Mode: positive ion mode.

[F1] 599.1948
+++, over 30%: 599.194 [C25H36NaO15+ (precursor)]. ++, 5 to 30%: 537.194 [C24H34NaO12+ (loss of CH2O3)]. +, up to 5%: 455.151 [C19H28NaO11+ (loss of C6H8O4)],538.199,539.175 [C23H32NaO13+ (loss of C2H4O2)],357.086,471.117,513.129,339.077 [C8H19O14+],467.150,461.127 [C17H26NaO13+ (loss of C8H10O2)],489.130,555.137,127.039 [C6H7O3+],145.049 [C6H9O4+],381.086,497.163,581.184 [C25H34NaO14+ (loss of H2O)],399.098,97.029 [C5H5O2+],472.121,121.064 [C8H9O+].
Annotation?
Likely formula C25H36O15 ([M+Na]+, ion C25H36NaO15+). Confidence 0.79. Eluted at 3.5 min.
Candidates for C25H36O15 [M+Na]+, with the chance of each: CC(O)(CC(=O)O)CC(=O)OCC1OC(OCCc2ccc(O)cc2)C(OC2OCC(O)(CO)C2O)C(O)C1O (0.21) | something else (0.79)

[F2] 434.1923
+++, over 30%: 211.108 [C10H15N2O3+],269.113 [C12H17N2O5+ (loss of C9H11NO2)],120.081 [C8H10N+],166.086 [C9H12NO2+]. ++, 5 to 30%: 197.092 [C9H13N2O3+],212.111,270.117,121.084,167.089,183.113 [C9H15N2O2+],142.085. +, up to 5%: 149.059 [C9H9O2+],114.056,131.049,223.110,127.041,241.118,271.116,128.071.
Annotation?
Ion formula probably C21H28N3O7+. Confidence 0.66. Eluted at 0.5 min.

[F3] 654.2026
+++, over 30%: 220.060 [C11H10NO4+],97.029 [C5H5O2+],544.166 [C23H30NO14+ (loss of C6H6O2)],238.071 [C11H12NO5+]. ++, 5 to 30%: 400.124 [C17H22NO10+],124.039 [C6H6NO2+],545.170,254.066 [C11H12NO6+],221.063,127.039 [C6H7O3+],106.029 [C6H4NO+],382.114 [C17H20NO9+],482.164 [C22H28NO11+ (loss of C7H8O5)],526.155 [C23H28NO13+ (loss of C6H8O3)],256.081 [C11H14NO6+],239.074,145.048,280.082 [C13H14NO6+],98.032. +, up to 5%: 401.127,196.060,654.201 [C29H36NO16+ (precursor)].
Best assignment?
Ion formula probably C29H36NO16+. Confidence 0.59. Eluted at 3.5 min.

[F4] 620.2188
+++, over 30%: 540.006,220.060 [C11H10NO4+],97.029 [C5H5O2+],544.167 [C23H30NO14+ (loss of C3H8O2)],477.990,238.071 [C11H12NO5+],558.018. ++, 5 to 30%: 475.993,393.971,455.988,400.125 [C17H22NO10+],415.971,127.039 [C6H7O3+],545.170,124.038 [C6H6NO2+],314.124 [C14H20NO7+],413.977,541.008,221.063,145.049 [C6H9O4+],331.953,382.113 [C17H20NO9+].
What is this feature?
Ion formula probably C26H38NO16+. Confidence 0.78. Eluted at 3.5 min.

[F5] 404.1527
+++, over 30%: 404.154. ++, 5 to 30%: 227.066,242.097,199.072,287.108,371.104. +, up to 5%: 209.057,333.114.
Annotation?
Ion formula C15H27NNaO10+; adduct and structure open. A better scan would help confirm this. Eluted at 0.8 min.

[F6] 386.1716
+++, over 30%: 221.091 [C11H13N2O3+ (loss of C9H11NO2)],175.086 [C10H11N2O+]. ++, 5 to 30%: 239.103 [C11H15N2O4+ (loss of C9H9NO)],386.172 [C20H24N3O5+ (precursor)],147.091 [C9H11N2+],120.079,222.094,232.095,186.089,193.098,176.092. +, up to 5%: 278.105,166.085,340.166,109.077,121.065,240.107,136.064,149.105,180.035,133.067,105.069.
Which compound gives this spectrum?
Likely formula C20H23N3O5 ([M+H]+, ion C20H24N3O5+). Confidence 0.72. Eluted at 3.4 min.

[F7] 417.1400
+++, over 30%: 127.039 [C6H7O3+],145.050 [C6H9O4+],103.040 [C4H7O3+]. ++, 5 to 30%: 109.029 [C6H5O2+],99.045 [C5H7O2+],97.027,85.028 [C4H5O2+],128.042,146.051,147.044 [C9H7O2+],187.060 [C8H11O5+],163.058,271.078,169.049 [C8H9O4+],219.065 [C12H11O4+ (loss of C6H14O7)]. +, up to 5%: 289.093,147.081,124.038,268.081,257.031,115.040,272.088.
Identity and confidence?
Ion formula probably C18H25O11+. Confidence 0.74. Eluted at 2.9 min.

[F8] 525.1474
+++, over 30%: 274.068 [C12H13NNaO5+]. ++, 5 to 30%: 230.079 [C11H13NNaO3+],275.071. +, up to 5%: 206.081 [C11H12NO3+],188.067,231.083,276.070,142.065.
Annotation?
Likely formula C12H13NO5 ([2M+Na]+, ion C24H26N2NaO10+). Another ion of the same compound would help confirm this. Confidence 0.74. Eluted at 3.3 min.

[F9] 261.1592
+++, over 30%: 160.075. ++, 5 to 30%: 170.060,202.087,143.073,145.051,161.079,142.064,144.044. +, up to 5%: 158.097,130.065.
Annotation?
Precursor loses C3H9N to 202.087. Candidate ion formulas, none certain: C15H21N2O2+ (48% of fragment height). The first would be C15H20N2O2 as [M+H]+. Assuming C15H21N2O2+: peaks explained: 202.087 C12H12NO2+, 160.075 C10H10NO+, 144.044 C9H6NO+. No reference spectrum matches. Eluted at 3.3 min.

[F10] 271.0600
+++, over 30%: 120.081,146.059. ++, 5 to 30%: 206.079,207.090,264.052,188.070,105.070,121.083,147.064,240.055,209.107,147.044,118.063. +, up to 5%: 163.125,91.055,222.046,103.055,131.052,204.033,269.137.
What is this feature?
Small ions: 120.081 C8H10N+. Possible markers: 120.081 (phenylalanine immonium). No confident formula. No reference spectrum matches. Eluted at 3.3 min.

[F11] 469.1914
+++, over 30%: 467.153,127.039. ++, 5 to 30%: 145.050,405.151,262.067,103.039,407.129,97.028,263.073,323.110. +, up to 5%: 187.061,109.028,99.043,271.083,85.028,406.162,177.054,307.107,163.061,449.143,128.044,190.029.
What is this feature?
Small ions: 103.039 C4H7O3+, 97.028 C5H5O2+. No confident formula. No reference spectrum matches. Eluted at 3.4 min.

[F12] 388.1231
+++, over 30%: 124.040 [C6H6NO2+],198.076 [C9H12NO4+ (loss of C7H10O6)]. ++, 5 to 30%: 220.117 [C9H18NO5+ (loss of C7H4O5)],180.063,106.029 [C6H4NO+],120.082 [C8H10N+],221.122,202.109,166.085,125.042,90.055 [C3H8NO2+],131.033 [C5H7O4+],141.016,184.097 [C9H14NO3+],160.114,199.080,203.114,103.053,178.123 [C11H16NO+],124.075 [C7H10NO+],240.085,181.068.
Annotation?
Ion formula probably C16H22NO10+. Confidence 0.67. Eluted at 0.6 min.

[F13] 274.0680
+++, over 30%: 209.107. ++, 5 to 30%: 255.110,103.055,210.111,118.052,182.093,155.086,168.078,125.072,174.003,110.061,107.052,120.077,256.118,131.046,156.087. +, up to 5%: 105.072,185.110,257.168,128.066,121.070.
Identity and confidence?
Ion formula probably C12H13NNaO5+. Another ion of the same compound would help confirm this. Much of the strong signal is not assigned to this ion. Eluted at 3.2 min.

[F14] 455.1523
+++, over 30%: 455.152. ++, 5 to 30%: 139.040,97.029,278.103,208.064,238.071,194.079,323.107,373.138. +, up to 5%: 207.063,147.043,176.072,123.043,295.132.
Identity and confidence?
Ion formula probably C19H28NaO11+. Another ion of the same compound would help confirm this. Eluted at 1.8 min.

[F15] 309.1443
+++, over 30%: 147.044 [C9H7O2+ (loss of C6H14N2O3)],120.081 [C8H10N+ (loss of C7H11NO5)],213.103. ++, 5 to 30%: 119.051,291.134 [C15H19N2O4+ (loss of H2O)],227.119,273.122 [C15H17N2O3+ (loss of 2 H2O)],255.111 [C12H17NO5+•],200.091 [C9H14NO4+ (loss of C6H7NO)],127.040,84.045 [C4H6NO+],186.094,201.104,148.049,166.086 [C9H12NO2+ (loss of C6H9NO3)],231.108,251.086,185.104,183.094,121.083,145.078,167.072.
Best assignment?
Ion formula probably C15H21N2O5+. Confidence 0.80. Eluted at 3.0 min.

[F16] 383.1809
+++, over 30%: 200.091 [C9H14NO4+ (loss of C9H13NO3)],120.081 [C8H10N+],220.118 [C9H18NO5+ (loss of C9H9NO2)],166.086 [C9H12NO2+]. ++, 5 to 30%: 140.070 [C7H10NO2+],158.081 [C7H12NO3+],202.107 [C9H16NO4+ (loss of C9H11NO3)],186.076 [C8H12NO4+ (loss of C10H15NO3)],184.095,201.096,144.066 [C6H10NO3+],90.055 [C3H8NO2+],121.085,128.071 [C6H10NO2+]. +, up to 5%: 218.103 [C9H16NO5+ (loss of C9H11NO2)],167.089,221.119,112.077,149.058,116.033,124.075,130.087.
Which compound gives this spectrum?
Ion formula probably C18H27N2O7+. Confidence 0.70. Eluted at 0.6 min.

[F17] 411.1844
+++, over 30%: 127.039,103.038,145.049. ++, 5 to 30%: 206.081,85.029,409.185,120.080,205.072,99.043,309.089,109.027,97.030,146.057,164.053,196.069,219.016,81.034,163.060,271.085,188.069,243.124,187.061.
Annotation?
Small ions: 127.039 C6H7O3+, 120.080 C8H10N+, 85.029 C4H5O2+. No confident formula. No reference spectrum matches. Eluted at 3.2 min.

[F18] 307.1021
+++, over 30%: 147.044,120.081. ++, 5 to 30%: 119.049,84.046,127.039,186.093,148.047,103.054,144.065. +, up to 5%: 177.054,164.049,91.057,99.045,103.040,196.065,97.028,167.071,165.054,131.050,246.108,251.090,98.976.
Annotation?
Small ions: 120.081 C8H10N+, 103.054 C8H7+. Possible markers: 120.081 (phenylalanine immonium). No confident formula. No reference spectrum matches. Eluted at 3.1 min.

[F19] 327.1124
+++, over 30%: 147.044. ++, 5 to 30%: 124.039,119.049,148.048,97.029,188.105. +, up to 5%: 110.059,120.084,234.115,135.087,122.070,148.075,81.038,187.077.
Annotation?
Small ions: 97.029 C5H5O2+. Candidate ion formulas, none certain: C13H19N4O4S+ (92% of fragment height). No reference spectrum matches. Eluted at 3.1 min.

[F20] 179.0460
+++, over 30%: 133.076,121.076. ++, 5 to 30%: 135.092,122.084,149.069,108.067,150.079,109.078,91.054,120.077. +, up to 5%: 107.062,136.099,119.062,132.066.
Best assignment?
Small ions: 91.054 C7H7+. No confident formula. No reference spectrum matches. Eluted at 1.0 min.

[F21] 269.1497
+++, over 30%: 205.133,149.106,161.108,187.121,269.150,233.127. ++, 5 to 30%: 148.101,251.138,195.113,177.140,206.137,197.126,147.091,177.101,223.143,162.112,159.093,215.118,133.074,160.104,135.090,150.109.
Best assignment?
Precursor loses H2O to 251.138, CH2O2 + H2O to 205.133. Small ions: 161.108 C10H13N2+, 147.091 C9H11N2+. No confident formula. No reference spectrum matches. Eluted at 3.0 min.

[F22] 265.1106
+++, over 30%: 234.093 [C11H14N4S+•],265.111 [C12H17N4OS+ (precursor)]. ++, 5 to 30%: 235.095,247.102 [C12H15N4S+ (loss of H2O)],149.082 [C7H9N4+ (loss of C5H8OS)]. +, up to 5%: 236.092,263.138,150.039,233.084,176.042,130.065,176.066,120.079,179.073,135.091,166.085,207.052.
What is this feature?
Ion formula probably C12H17N4OS+. Confidence 0.76. Eluted at 2.8 min.

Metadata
Source given for the study: food metagenome
Mass spectrometer: maXis
Material: peanut
Method: dilution 5x
Title: GFOP - subsets - Qemistree
